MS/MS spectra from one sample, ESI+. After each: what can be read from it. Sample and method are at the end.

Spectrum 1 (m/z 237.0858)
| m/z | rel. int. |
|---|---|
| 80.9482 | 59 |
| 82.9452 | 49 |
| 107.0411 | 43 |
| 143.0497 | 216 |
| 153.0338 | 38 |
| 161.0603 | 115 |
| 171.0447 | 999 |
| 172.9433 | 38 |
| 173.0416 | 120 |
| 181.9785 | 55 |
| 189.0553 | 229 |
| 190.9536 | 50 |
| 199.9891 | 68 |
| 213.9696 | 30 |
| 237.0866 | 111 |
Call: Reads as calcium adduct ion (CaC11H19NS+). Estimated probability 0.50. RT 0.7 min.

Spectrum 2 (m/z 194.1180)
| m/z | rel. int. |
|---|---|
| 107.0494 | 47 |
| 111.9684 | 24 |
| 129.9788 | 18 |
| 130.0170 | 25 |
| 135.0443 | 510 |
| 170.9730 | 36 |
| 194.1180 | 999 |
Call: The ion is C11H16NO2+. This scan alone may not settle the call. Estimated probability 0.98. RT 3.1 min.
Peaks: 107.0494 C7H7O+ (C4H9NO lost); 135.0443 C8H7O2+ (C3H9N lost); 194.1180 C11H16NO2+ precursor

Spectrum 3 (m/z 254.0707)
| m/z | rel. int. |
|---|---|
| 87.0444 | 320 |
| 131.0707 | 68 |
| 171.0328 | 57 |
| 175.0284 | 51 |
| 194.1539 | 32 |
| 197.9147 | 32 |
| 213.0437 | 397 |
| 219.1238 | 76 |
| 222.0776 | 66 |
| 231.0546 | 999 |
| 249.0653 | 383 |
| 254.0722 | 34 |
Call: Likely metal adduct ion. Estimated probability 0.73. RT 4.4 min.

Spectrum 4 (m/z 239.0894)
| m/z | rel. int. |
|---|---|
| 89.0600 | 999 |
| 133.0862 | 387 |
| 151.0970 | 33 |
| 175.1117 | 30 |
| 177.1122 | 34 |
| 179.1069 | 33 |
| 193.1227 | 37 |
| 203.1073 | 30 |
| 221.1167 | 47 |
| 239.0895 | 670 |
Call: [M+Na]+ of C10H16O5; best candidate, uncertain: Lactone G (AA-DEG), O=C1CCCCC(=O)OCCOCCO1. This ion alone may not settle the call. Estimated probability 0.58. RT 4.6 min.
Peaks: 89.0600 C4H9O2+ (C6H7NaO3 lost); 239.0895 C10H16NaO5+ precursor

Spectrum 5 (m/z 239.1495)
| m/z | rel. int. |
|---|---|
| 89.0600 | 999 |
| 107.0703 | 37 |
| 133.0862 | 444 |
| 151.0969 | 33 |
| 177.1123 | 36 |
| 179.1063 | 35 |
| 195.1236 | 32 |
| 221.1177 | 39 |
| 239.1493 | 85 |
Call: [M+H]+ of C10H22O6; best candidate, uncertain: pentaethylene glycol, OCCOCCOCCOCCOCCO. Estimated probability 0.68. RT 4.6 min.
Peaks: 89.0600 C4H9O2+ (C6H14O4 lost); 239.1493 C10H23O6+ precursor
Possible structures for C10H22O6 [M+H]+ (probability): pentaethylene glycol, OCCOCCOCCOCCOCCO, p=0.68; something else, p=0.32

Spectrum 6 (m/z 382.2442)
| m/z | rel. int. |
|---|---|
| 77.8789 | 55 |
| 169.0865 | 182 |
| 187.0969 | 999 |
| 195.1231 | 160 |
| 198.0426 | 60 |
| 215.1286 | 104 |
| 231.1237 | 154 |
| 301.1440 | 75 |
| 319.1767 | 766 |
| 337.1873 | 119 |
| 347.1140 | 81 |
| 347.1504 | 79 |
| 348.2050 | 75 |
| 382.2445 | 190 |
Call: Tentative composition C17H36NO8+. This ion alone may not settle the call. Estimated probability 0.88. RT 4.9 min.
Peaks: 169.0865 C9H13O3+; 187.0969 C9H15O4+ (C8H21NO4 lost); 195.1231 C8H19O5+ (C9H17NO3 lost); 319.1767 C15H27O7+ (C2H9NO lost); 337.1873 C15H29O8+ (C2H7N lost); 382.2445 C17H36NO8+ precursor

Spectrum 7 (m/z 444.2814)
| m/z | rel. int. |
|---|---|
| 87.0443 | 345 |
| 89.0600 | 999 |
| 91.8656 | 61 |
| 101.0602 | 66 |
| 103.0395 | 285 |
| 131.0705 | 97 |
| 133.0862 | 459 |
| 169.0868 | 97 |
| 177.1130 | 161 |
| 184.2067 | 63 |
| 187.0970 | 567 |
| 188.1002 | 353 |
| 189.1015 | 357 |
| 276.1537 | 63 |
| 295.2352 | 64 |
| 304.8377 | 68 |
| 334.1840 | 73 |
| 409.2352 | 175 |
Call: Likely formula C19H38O10 ([M+NH4]+, ion C19H42NO10+). This scan alone may not settle the call. Estimated probability 0.89. RT 5.3 min.
Peaks: 87.0443 C4H7O2+; 89.0600 C4H9O2+; 101.0602 C5H9O2+; 103.0395 C4H7O3+; 131.0705 C6H11O3+; 169.0868 C9H13O3+; 177.1130 C8H17O4+; 184.2067 C12H26N+; 187.0970 C9H15O4+
Possible structures for C19H38O10 [M+NH4]+ (probability): COCCOCCOCCOCCOCCOCCOCCOCCC(=O)OC, p=0.10; CCOCCOCCOCCOCCOCCOCCOCCOCC(=O)OC, p=0.07; something else, p=0.83

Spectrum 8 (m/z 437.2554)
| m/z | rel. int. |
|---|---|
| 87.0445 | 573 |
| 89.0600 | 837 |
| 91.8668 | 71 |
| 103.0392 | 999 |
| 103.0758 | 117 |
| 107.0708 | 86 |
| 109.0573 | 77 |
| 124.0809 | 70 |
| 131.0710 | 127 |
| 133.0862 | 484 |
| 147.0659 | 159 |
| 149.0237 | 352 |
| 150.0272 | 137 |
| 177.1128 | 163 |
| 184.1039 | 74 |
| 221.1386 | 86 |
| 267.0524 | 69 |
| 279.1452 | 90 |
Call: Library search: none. Tentative formulas, best first: C24H37O7+, score 0.15. Low-mass fragments fit 147.0659 C6H11O4+, 131.0710 C6H11O3+, 107.0708 C4H11O3+, 103.0758 C5H11O2+, 103.0392 C4H7O3+, 89.0600 C4H9O2+, 87.0445 C4H7O2+. Often a marker: 89.0600 (polyethylene glycol unit); isomers are possible. RT 5.4 min.

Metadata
Source given for the study: environmental samples
MS platform: Q Exactive
Study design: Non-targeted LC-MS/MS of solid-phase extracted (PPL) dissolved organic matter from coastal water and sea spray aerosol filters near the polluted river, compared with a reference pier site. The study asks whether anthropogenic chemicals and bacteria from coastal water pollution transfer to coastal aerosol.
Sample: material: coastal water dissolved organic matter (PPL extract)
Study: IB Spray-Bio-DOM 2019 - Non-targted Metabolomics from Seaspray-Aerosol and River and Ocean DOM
